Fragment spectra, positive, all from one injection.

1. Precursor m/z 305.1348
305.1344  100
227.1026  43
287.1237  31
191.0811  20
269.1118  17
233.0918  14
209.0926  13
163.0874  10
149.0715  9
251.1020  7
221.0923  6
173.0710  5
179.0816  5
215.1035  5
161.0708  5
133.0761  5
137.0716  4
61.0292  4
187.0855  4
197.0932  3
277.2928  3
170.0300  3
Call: [M+H]+ of C12H20N2O7; probably Deoxyfructosazine, OCC(O)C(O)Cc1cnc(C(O)C(O)C(O)CO)cn1 or a near isomer. (p = 0.74). Eluted at 19 s.
Possible structures for C12H20N2O7 [M+H]+ (probability): Deoxyfructosazine, OCC(O)C(O)Cc1cnc(C(O)C(O)C(O)CO)cn1: 11% | OCC(O)C(O)Cc1cncc(C(O)C(O)C(O)CO)n1: 11% | not listed: 78%
Annotated peaks: 61.0292 = C2H5O2+ | 133.0761 = C8H9N2+ | 137.0716 = C7H9N2O+ | 149.0715 = C8H9N2O+ | 161.0708 = C9H9N2O+ | 163.0874 = C9H11N2O+ | 170.0300 = C3H8NO7+ | 173.0710 = C10H9N2O+ | 179.0816 = C9H11N2O2+ | 191.0811 = C10H11N2O2+ | 197.0932 = C9H13N2O3+ | 209.0926 = C10H13N2O3+ loss of C2H8O4 | 215.1035 = C9H15N2O4+ loss of C3H6O3 | 221.0923 = C11H13N2O3+ loss of CH8O4 | 227.1026 = C10H15N2O4+ loss of C2H6O3 | 233.0918 = C12H13N2O3+ loss of H8O4 | 287.1237 = C12H19N2O6+ loss of H2O | 305.1344 = C12H21N2O7+ precursor

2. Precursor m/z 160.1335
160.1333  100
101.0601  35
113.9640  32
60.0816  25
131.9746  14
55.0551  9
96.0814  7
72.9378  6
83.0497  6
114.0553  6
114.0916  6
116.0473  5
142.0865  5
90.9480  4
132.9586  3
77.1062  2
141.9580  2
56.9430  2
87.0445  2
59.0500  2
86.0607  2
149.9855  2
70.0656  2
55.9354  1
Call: The ion is C8H18NO2+. This scan alone may not settle the call. (p = 0.98). Eluted at 20 s.
Annotated peaks: 55.0551 = C4H7+ | 59.0500 = C3H7O+ | 60.0816 = C3H10N+ | 70.0656 = C4H8N+ loss of C4H10O2 | 83.0497 = C5H7O+ loss of C3H11NO | 86.0607 = C4H8NO+ loss of C4H10O | 87.0445 = C4H7O2+ loss of C4H11N | 96.0814 = C6H10N+ loss of C2H8O2 | 101.0601 = C5H9O2+ loss of C3H9N | 114.0916 = C6H12NO+ loss of C2H6O | 160.1333 = C8H18NO2+ precursor

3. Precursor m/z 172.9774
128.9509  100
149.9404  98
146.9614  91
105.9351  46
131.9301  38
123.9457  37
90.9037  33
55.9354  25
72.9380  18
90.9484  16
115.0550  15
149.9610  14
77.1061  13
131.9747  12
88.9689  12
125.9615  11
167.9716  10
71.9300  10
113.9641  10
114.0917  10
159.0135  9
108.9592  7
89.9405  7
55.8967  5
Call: Likely inorganic or metal-containing ion. (p = 0.80). Eluted at 20 s.

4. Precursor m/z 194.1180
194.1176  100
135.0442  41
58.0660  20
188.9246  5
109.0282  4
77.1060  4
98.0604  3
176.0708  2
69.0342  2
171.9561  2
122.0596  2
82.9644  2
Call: [M]+ of C11H16NO2; best candidate, uncertain: (4-carboxyphenyl)methyl-trimethylazanium, C[N+](C)(C)Cc1ccc(C(=O)O)cc1. (p = 0.55). Eluted at 23 s.
Possible structures for C11H16NO2 [M]+ (probability): (4-carboxyphenyl)methyl-trimethylazanium, C[N+](C)(C)Cc1ccc(C(=O)O)cc1: 55% | (3-carboxyphenyl)methyl-trimethylazanium, C[N+](C)(C)Cc1cccc(C(=O)O)c1: 6% | not listed: 39%
Annotated peaks: 58.0660 = C3H8N+ | 69.0342 = C4H5O+ | 98.0604 = C5H8NO+ loss of C6H8O | 109.0282 = C6H5O2+ loss of C5H11N | 122.0596 = C7H8NO+ loss of C4H8O | 135.0442 = C8H7O2+ loss of C3H9N | 194.1176 = C11H16NO2+ precursor

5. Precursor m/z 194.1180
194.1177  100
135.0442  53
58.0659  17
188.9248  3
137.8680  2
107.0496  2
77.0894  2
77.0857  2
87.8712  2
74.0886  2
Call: [M]+ of C11H16NO2; best candidate, uncertain: (4-carboxyphenyl)methyl-trimethylazanium, C[N+](C)(C)Cc1ccc(C(=O)O)cc1. (p = 0.57). Eluted at 84 s.
Possible structures for C11H16NO2 [M]+ (probability): (4-carboxyphenyl)methyl-trimethylazanium, C[N+](C)(C)Cc1ccc(C(=O)O)cc1: 57% | (3-carboxyphenyl)methyl-trimethylazanium, C[N+](C)(C)Cc1cccc(C(=O)O)c1: 6% | not listed: 37%
Annotated peaks: 58.0659 = C3H8N+ | 135.0442 = C8H7O2+ loss of C3H9N | 194.1177 = C11H16NO2+ precursor

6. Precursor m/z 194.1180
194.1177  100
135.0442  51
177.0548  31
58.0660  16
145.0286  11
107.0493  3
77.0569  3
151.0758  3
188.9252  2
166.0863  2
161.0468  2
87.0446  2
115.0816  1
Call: Tentative composition C11H16NO2+. (p = 0.79). Eluted at 130 s.
Possible structures for C11H16NO2 [M]+ (probability): (4-carboxyphenyl)methyl-trimethylazanium, C[N+](C)(C)Cc1ccc(C(=O)O)cc1: 16% | not listed: 84%
Annotated peaks: 58.0660 = C3H8N+ | 107.0493 = C7H7O+ loss of C4H9NO | 135.0442 = C8H7O2+ loss of C3H9N | 151.0758 = C9H11O2+ loss of C2H5N | 194.1177 = C11H16NO2+ precursor

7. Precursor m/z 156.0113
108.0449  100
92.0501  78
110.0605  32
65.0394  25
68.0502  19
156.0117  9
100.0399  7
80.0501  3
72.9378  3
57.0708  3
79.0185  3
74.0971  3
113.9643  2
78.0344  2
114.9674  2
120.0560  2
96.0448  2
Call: [M+H-H2O]+ of C6H7NO3S, probably Sulfanilic acid, Nc1ccc(S(=O)(=O)O)cc1. Likely class: Benzene and substituted derivatives. (p = 0.86). Eluted at 138 s.
Possible structures for C6H7NO3S [M+H-H2O]+ (probability): Sulfanilic acid, Nc1ccc(S(=O)(=O)O)cc1: 86% | not listed: 14%
Annotated peaks: 65.0394 = C5H5+ loss of CHNO2S | 68.0502 = C4H6N+ loss of C2O2S | 92.0501 = C6H6N+ (piece *c1ccc(N)cc1) | 108.0449 = C6H6NO+ loss of OS | 156.0117 = C6H6NO2S+ precursor

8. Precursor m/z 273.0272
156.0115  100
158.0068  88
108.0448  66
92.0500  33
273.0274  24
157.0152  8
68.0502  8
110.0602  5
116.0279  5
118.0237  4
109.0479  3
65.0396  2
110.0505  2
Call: Fragments with one fitting formula: 110.0602 C6H8NO+, 108.0448 C6H6NO+, 92.0500 C6H6N+. Eluted at 140 s.

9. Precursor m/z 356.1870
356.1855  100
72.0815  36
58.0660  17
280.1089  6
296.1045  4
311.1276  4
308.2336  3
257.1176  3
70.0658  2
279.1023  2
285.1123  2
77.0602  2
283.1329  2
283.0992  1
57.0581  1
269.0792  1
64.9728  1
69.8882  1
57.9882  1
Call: C21H26NO4+; most likely C21H26NO4 as [M]+. No structure assigned. (p = 0.76). Eluted at 144 s.
Possible structures for C21H26NO4 [M]+ (probability): COC1=CC23CC[N+](C)(C)C(Cc4cc(OC)c(OC)cc42)C3=CC1=O (in silico): 19% | COC1=CC23CC[N+](C)(C)C(Cc4ccc(OC)c(OC)c42)C3=CC1=O: 6% | not listed: 75%
Annotated peaks: 58.0660 = C3H8N+ | 70.0658 = C4H8N+ | 72.0815 = C4H10N+ | 77.0602 = C3H9O2+ | 257.1176 = C16H17O3+ loss of C5H9NO | 279.1023 = C18H15O3+ loss of C3H11NO | 283.1329 = C18H19O3+ loss of C3H7NO | 285.1123 = C17H17O4+ loss of C4H9N | 296.1045 = C18H16O4+• | 311.1276 = C19H19O4+ loss of C2H7N | 356.1855 = C21H26NO4+ precursor

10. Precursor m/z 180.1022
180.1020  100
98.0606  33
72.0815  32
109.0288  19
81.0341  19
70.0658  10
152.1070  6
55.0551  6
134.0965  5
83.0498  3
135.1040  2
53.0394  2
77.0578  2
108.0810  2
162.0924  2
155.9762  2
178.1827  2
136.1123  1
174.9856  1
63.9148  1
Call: C10H14NO2+; most likely C10H13NO2 as [M+H]+. No structure assigned. (p = 0.87). Eluted at 148 s.
Possible structures for C10H13NO2 [M+H]+ (probability): 2-(furan-2-yl)-1-pyrrolidin-1-ylethanone, O=C(Cc1ccco1)N1CCCC1: 22% | not listed: 78%
Annotated peaks: 53.0394 = C4H5+ | 55.0551 = C4H7+ | 70.0658 = C4H8N+ | 72.0815 = C4H10N+ | 81.0341 = C5H5O+ loss of C5H9NO | 83.0498 = C5H7O+ loss of C5H7NO | 98.0606 = C5H8NO+ loss of C5H6O | 108.0810 = C7H10N+ loss of C3H4O2 | 109.0288 = C6H5O2+ loss of C4H9N | 134.0965 = C9H12N+ loss of CH2O2 | 136.1123 = C9H14N+ loss of CO2 | 152.1070 = C9H14NO+ loss of CO | 162.0924 = C10H12NO+ loss of H2O | 180.1020 = C10H14NO2+ precursor

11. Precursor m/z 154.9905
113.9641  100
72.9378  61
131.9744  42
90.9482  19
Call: Likely inorganic or metal-containing ion. (p = 0.80). Eluted at 169 s.

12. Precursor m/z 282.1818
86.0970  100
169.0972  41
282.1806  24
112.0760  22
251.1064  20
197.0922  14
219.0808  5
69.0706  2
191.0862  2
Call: Ranked ion formulas (unconfirmed): C14H24N3O3+ (70% of fragment height). The first would be C14H23N3O3 as [M+H]+. If C14H24N3O3+: peaks explained: 197.0922 C9H13N2O3+, 169.0972 C8H13N2O2+, 112.0760 C6H10NO+, 86.0970 C5H12N+. Eluted at 175 s.

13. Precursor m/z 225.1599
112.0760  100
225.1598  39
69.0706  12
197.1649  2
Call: C12H21N2O2+; most likely C12H20N2O2 as [M+H]+. No structure assigned. (p = 0.71). Eluted at 180 s.
Possible structures for C12H20N2O2 [M+H]+ (probability): 1,2-di(piperidin-1-yl)ethane-1,2-dione, O=C(C(=O)N1CCCCC1)N1CCCCC1: 48% | not listed: 52%
Annotated peaks: 69.0706 = C5H9+ | 112.0760 = C6H10NO+ | 225.1598 = C12H21N2O2+ precursor

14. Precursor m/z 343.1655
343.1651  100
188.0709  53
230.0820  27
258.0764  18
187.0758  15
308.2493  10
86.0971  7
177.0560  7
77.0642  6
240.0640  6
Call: Tentative composition C19H23N2O4+. (p = 0.69). Eluted at 180 s.
Annotated peaks: 86.0971 = C5H12N+ | 187.0758 = C12H11O2+ | 188.0709 = C11H10NO2+ | 230.0820 = C13H12NO3+ | 258.0764 = C14H12NO4+ loss of C5H11N | 343.1651 = C19H23N2O4+ precursor

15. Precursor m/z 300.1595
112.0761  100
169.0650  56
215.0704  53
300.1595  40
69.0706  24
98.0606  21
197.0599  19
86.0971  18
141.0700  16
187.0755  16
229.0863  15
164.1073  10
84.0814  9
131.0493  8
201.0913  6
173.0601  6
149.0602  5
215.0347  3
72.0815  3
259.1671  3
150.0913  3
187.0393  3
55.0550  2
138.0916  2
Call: [M+H]+ of C18H21NO3; best candidate, uncertain: O=C(C=CC=CC=Cc1ccc(O)c(O)c1)N1CCCCC1. (p = 0.54). Eluted at 250 s.
Possible structures for C18H21NO3 [M+H]+ (probability): O=C(C=CC=CC=Cc1ccc(O)c(O)c1)N1CCCCC1: 54% | not listed: 46%
Annotated peaks: 69.0706 = C5H9+ | 84.0814 = C5H10N+ | 86.0971 = C5H12N+ | 98.0606 = C5H8NO+ | 112.0761 = C6H10NO+ | 131.0493 = C9H7O+ | 141.0700 = C11H9+ | 149.0602 = C9H9O2+ | 164.1073 = C10H14NO+ | 169.0650 = C12H9O+ | 173.0601 = C11H9O2+ | 187.0755 = C12H11O2+ | 197.0599 = C13H9O2+ | 201.0913 = C13H13O2+ loss of C5H9NO | 215.0704 = C13H11O3+ loss of C5H11N | 229.0863 = C14H13O3+ loss of C4H9N | 300.1595 = C18H22NO3+ precursor

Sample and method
Study organism: Homo sapiens
MS platform: Q Exactive
Sample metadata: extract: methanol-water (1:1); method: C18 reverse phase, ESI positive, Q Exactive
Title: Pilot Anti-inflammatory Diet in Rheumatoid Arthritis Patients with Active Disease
Tags: rheumatoid arthritis, diet
Accession: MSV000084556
